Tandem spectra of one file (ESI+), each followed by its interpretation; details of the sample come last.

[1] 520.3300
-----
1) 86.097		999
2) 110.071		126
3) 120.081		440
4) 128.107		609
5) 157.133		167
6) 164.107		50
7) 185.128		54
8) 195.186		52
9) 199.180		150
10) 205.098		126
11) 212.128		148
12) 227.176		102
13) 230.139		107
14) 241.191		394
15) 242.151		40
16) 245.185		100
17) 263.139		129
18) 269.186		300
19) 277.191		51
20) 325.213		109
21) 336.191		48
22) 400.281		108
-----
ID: Fragments with one fitting formula: 120.081 C8H10N+, 86.097 C5H12N+. Often a marker: 120.081 (phenylalanine immonium), 86.097 (leucine or isoleucine immonium); isomers are possible. Observed at 185 s.

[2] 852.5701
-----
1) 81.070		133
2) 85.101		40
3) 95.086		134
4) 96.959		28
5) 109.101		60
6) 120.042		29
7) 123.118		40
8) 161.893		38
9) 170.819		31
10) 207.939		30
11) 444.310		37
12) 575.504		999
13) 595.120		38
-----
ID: Fragments with one fitting formula: 109.101 C8H13+, 95.086 C7H11+, 81.070 C6H9+. Observed at 246 s.

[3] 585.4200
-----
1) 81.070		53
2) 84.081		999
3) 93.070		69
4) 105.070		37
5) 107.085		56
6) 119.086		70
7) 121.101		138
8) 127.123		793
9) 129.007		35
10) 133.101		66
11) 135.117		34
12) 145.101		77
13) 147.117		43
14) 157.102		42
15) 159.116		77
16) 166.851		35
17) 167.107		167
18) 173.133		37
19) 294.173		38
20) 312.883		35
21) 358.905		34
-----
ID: Fragments with one fitting formula: 159.116 C12H15+, 145.101 C11H13+, 133.101 C10H13+, 127.123 C7H15N2+, 121.101 C9H13+, 119.086 C9H11+, 107.085 C8H11+, 93.070 C7H9+, 84.081 C5H10N+, 81.070 C6H9+. Often a marker: 84.081 (lysine or pipecolate immonium); isomers are possible. Observed at 365 s.

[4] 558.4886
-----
1) 260.238		108 (C18H30N+)
2) 262.253		999 (C18H32N+)
3) 280.262		109 (C18H34NO+)
4) 316.357		65
5) 349.652		57
6) 363.997		60
7) 368.438		56
8) 436.299		70
9) 481.952		67
-----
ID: Likely formula C36H63NO3 ([M+H]+, ion C36H64NO3+). Likely class: Fatty Acyls. Observed at 379 s.

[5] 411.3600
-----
1) 75.931		33
2) 81.070		86 (C6H9+)
3) 83.086		128 (C6H11+)
4) 95.085		41 (C7H11+)
5) 97.064		49 (C6H9O+)
6) 109.065		53 (C7H9O+)
7) 149.077		39
8) 163.149		41 (C12H19+)
9) 202.035		34
10) 242.937		36
11) 275.271		60
12) 343.222		71
13) 411.362		999 (precursor)
-----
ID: Likely formula C29H46O ([M+H]+, ion C29H47O+). Likely class: Steroids and steroid derivatives. A better scan would help confirm this. Observed at 433 s.
Chance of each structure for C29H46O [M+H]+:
  Stigmasta-4,6-dien-3-one, CCC(CCC(C)C1CCC2C3C=CC4=CC(=O)CCC4(C)C3CCC12C)C(C)C 32%
  Stigmasta-3,5-dien-7-one, CCC(CCC(C)C1CCC2C3C(=O)C=C4C=CCCC4(C)C3CCC12C)C(C)C 5%
  CCC(CCC(C)C1CCC2C3CC(=O)C4=CC=CCC4(C)C3CCC12C)C(C)C 3%
  other 60%

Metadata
Organism or sample type: Zea mays, Bacillus subtilis
Mass spectrometer: Q-Exactive
Preparation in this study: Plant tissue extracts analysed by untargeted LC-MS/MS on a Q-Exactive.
Sample metadata: material: seed; time: time point T1
Study: Corn Time Laps II
Repository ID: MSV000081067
